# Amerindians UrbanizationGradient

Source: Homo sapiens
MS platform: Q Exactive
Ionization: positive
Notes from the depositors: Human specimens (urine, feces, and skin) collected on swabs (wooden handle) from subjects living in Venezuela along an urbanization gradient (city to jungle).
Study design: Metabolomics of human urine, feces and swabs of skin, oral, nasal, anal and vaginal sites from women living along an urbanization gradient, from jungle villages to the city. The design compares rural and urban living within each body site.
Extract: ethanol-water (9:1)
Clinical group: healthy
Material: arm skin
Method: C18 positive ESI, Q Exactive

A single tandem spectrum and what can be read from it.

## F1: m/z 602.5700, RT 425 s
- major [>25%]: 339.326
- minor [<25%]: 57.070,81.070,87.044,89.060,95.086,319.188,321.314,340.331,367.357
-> Fragments with one fitting formula: 95.086 C7H11+, 89.060 C4H9O2+, 87.044 C4H7O2+, 81.070 C6H9+, 57.070 C4H9+. Candidate ion formulas, none certain: C36H76NO5+ 0.10.
